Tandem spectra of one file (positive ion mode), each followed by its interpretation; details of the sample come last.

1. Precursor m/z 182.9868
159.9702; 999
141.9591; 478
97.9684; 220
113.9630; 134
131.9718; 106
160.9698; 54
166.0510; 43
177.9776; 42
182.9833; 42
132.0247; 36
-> Likely inorganic or metal-containing ion. Estimated probability 0.80. Retention 38 s.

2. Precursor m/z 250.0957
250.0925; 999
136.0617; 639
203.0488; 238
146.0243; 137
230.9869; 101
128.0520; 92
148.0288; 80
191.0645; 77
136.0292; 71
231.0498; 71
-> Tentative composition C10H12N5O3+. A better scan would help confirm this. Estimated probability 0.72. Retention 38 s.
Chance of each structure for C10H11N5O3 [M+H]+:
Nc1ncnc2c1ncn2C1OC(CO)C2OC21 (5%)
5-oxo-5-(7H-purin-8-ylamino)pentanoic acid, O=C(O)CCCC(=O)Nc1nc2ncncc2[nH]1 (3%)
2'-carbonyl-3'-deoxyadenosine, Nc1ncnc2c1ncn2C1OC(CO)CC1=O (3%)
something else (89%)
Assigned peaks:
250.0925 C10H12N5O3+ (precursor)
136.0617 C5H6N5+ loss of C5H6O3

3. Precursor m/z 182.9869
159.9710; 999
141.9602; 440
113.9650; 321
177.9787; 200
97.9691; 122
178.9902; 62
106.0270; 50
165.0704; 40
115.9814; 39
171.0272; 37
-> Likely inorganic or metal-containing ion. Estimated probability 0.80. Retention 39 s.

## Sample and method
Organism: Mus musculus
MS platform: maXis
Treatment: saline, Streptococcus
Material: brain
Dataset: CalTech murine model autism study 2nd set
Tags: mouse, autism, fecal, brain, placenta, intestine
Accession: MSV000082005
